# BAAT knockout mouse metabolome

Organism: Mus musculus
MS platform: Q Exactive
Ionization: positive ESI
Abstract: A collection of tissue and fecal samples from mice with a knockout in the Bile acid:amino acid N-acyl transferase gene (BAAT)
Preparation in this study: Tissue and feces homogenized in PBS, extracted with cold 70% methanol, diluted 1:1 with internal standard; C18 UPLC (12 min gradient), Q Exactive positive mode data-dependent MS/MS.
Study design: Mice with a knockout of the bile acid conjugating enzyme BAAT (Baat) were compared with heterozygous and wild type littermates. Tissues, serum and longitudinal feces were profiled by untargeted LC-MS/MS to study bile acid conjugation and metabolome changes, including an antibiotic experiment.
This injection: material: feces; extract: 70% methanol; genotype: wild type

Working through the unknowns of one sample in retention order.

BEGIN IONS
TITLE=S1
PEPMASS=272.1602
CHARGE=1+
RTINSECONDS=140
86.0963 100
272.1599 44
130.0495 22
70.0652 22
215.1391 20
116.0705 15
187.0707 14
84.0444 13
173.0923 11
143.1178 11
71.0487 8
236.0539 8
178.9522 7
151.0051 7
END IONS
Ion formula probably C12H22N3O4+.
Peaks: 70.0652 C4H8N+; 71.0487 C4H7O+; 84.0444 C4H6NO+ (loss of C8H16N2O3); 86.0963 C5H12N+ (loss of C7H10N2O4); 116.0705 C5H10NO2+ (loss of C7H12N2O2); 130.0495 C5H8NO3+ (loss of C7H14N2O); 143.1178 C7H15N2O+ (loss of C5H7NO3); 173.0923 C7H13N2O3+ (loss of C5H9NO); 187.0707 C7H11N2O4+ (loss of C5H11N); 215.1391 C10H19N2O3+ (loss of C2H3NO); 272.1599 precursor

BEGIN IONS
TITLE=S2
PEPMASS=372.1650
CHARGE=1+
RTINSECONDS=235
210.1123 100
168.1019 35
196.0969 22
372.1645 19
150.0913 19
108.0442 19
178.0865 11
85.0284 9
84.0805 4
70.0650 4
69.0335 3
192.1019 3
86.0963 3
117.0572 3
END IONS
Ion formula probably C17H26NO8+.
Peaks: 70.0650 C4H8N+; 84.0805 C5H10N+; 85.0284 C4H5O2+; 108.0442 C6H6NO+; 150.0913 C9H12NO+; 168.1019 C9H14NO2+; 178.0865 C10H12NO2+ (loss of C7H14O6); 196.0969 C10H14NO3+ (loss of C7H12O5); 210.1123 C11H16NO3+ (loss of C6H10O5); 372.1645 precursor

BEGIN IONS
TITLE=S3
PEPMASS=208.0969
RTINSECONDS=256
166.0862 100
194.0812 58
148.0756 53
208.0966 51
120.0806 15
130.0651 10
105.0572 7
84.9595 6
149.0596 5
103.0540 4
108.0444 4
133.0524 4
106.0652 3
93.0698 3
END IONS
Tentatively methyl 5-(3-oxobutyl)pyridine-2-carboxylate, COC(=O)c1ccc(CCC(C)=O)cn1 (C11H13NO3, [M+H]+).
Peaks: 103.0540 C8H7+ (loss of C3H7NO3); 120.0806 C8H10N+ (loss of C3H4O3); 130.0651 C9H8N+ (loss of C2H6O3); 148.0756 C9H10NO+ (loss of C2H4O2); 149.0596 C9H9O2+ (loss of C2H5NO); 166.0862 C9H12NO2+ (loss of C2H2O); 194.0812 C10H12NO3+ (loss of CH2); 208.0966 precursor
Ranked candidates for C11H13NO3 [M+H]+: methyl 5-(3-oxobutyl)pyridine-2-carboxylate, COC(=O)c1ccc(CCC(C)=O)cn1, p=0.63; methyl 4-oxo-5,6,7,8-tetrahydro-1H-quinoline-2-carboxylate, COC(=O)c1cc(=O)c2c([nH]1)CCCC2, p=0.06; something else, p=0.31

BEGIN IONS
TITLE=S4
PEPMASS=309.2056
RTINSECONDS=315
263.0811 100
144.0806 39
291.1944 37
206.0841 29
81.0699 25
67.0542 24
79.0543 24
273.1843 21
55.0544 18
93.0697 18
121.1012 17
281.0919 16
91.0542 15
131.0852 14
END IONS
The ion is C18H29O4+. A better scan would help confirm this.
Peaks: 55.0544 C4H7+; 67.0542 C5H7+; 79.0543 C6H7+; 81.0699 C6H9+; 91.0542 C7H7+; 93.0697 C7H9+; 121.1012 C9H13+ (loss of C9H16O4); 131.0852 C10H11+ (loss of C8H18O4); 273.1843 C18H25O2+ (loss of 2 H2O); 291.1944 C18H27O3+ (loss of H2O)

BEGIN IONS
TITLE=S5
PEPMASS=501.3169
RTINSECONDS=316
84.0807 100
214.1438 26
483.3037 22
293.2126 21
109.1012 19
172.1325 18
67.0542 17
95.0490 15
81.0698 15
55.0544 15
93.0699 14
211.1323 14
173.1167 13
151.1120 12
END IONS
C25H45N2O8+; most likely C25H44N2O8 as [M+H]+. No structure assigned.
Peaks: 55.0544 C4H7+; 67.0542 C5H7+; 81.0698 C6H9+; 84.0807 C5H10N+; 93.0699 C7H9+; 95.0490 C6H7O+; 109.1012 C8H13+; 151.1120 C10H15O+; 172.1325 C9H18NO2+; 173.1167 C9H17O3+; 211.1323 C12H19O3+; 214.1438 C11H20NO3+

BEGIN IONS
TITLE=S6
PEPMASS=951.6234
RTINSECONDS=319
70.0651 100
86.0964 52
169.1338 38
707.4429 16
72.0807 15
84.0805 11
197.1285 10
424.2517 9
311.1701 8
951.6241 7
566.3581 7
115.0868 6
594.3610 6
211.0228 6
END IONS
Low-mass fragments fit 169.1338 C9H17N2O+, 115.0868 C5H11N2O+, 86.0964 C5H12N+, 84.0805 C5H10N+, 72.0807 C4H10N+, 70.0651 C4H8N+. Possible markers: 86.0964 (leucine or isoleucine immonium), 70.0651 (proline immonium).

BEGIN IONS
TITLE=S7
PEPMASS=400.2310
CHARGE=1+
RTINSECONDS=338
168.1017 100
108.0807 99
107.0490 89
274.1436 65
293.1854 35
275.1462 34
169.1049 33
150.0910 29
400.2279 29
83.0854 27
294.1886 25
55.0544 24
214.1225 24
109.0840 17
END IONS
Ion formula probably C23H31N2O4+. The selected precursor is its M+1 isotope peak.

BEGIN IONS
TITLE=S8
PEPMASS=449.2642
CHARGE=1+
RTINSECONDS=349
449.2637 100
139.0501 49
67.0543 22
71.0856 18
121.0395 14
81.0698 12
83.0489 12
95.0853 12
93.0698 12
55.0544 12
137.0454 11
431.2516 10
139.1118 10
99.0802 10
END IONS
Ranked ion formulas (unconfirmed): C24H37N2O6+ (score 0.79, explains 90%). If right, neutral C24H36N2O6, [M+H]+. Assuming C24H37N2O6+: assigned ions: 139.1118 C9H15O+, 139.0501 C6H7N2O2+, 121.0395 C6H5N2O+, 99.0802 C6H11O+, 95.0853 C7H11+, 93.0698 C7H9+, 83.0489 C5H7O+, 81.0698 C6H9+, 71.0856 C5H11+, 67.0543 C5H7+, 55.0544 C4H7+.

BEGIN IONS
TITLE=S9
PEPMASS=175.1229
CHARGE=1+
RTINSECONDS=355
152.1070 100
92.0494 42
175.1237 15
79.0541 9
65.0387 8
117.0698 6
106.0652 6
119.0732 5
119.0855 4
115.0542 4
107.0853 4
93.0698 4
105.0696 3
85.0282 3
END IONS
Ion formula probably C11H15N2+. Much of the strong signal is not assigned to this ion.

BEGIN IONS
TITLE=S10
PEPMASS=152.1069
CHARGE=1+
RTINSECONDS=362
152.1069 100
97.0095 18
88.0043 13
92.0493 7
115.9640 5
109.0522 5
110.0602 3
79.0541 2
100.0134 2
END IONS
Ion formula probably C9H14NO+. May be an in-source fragment.

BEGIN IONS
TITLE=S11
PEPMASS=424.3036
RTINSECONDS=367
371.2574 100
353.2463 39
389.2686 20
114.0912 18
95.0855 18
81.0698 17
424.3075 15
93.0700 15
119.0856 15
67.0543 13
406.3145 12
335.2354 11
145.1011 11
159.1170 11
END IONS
The ion is C24H42NO5+. A better scan would help confirm this.
Peaks: 67.0543 C5H7+; 81.0698 C6H9+; 93.0700 C7H9+; 95.0855 C7H11+; 119.0856 C9H11+; 145.1011 C11H13+; 159.1170 C12H15+; 335.2354 C24H31O+ (loss of H11NO4); 353.2463 C24H33O2+ (loss of H9NO3); 371.2574 C24H35O3+ (loss of 2 H2O + NH3); 389.2686 C24H37O4+ (loss of H2O + NH3); 424.3075 precursor

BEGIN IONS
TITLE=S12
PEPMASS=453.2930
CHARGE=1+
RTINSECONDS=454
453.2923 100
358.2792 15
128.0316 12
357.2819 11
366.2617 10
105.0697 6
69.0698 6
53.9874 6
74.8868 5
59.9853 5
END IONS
The ion is C22H42N2NaO6+. A better scan would help confirm this.

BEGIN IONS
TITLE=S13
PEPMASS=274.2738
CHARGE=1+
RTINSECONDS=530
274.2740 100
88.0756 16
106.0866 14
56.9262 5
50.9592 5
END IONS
[M+H]+ of C16H35NO2; a weak lead is Lauryldiethanolamine, CCCCCCCCCCCCN(CCO)CCO or something close to it.
Peaks: 88.0756 C4H10NO+ (loss of C12H26O); 106.0866 C4H12NO2+ (loss of C12H24); 274.2740 precursor
Ranked candidates: Palmitic acid, CCCCCCCCCCCCCCCC(=O)O as [M+NH4]+, p=0.30; Lauryldiethanolamine, CCCCCCCCCCCCN(CCO)CCO as [M+H]+, p=0.30; 2-[dodecan-2-yl(2-hydroxyethyl)amino]ethanol, CCCCCCCCCCC(C)N(CCO)CCO as [M+H]+, p=0.03; something else, p=0.37

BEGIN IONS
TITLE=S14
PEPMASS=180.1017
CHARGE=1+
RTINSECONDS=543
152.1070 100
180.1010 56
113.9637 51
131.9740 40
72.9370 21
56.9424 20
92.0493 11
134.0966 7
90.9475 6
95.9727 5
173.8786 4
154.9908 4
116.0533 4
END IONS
Tentatively fusaric acid, CCCCc1ccc(C(=O)O)nc1 (C10H13NO2, [M+H]+).
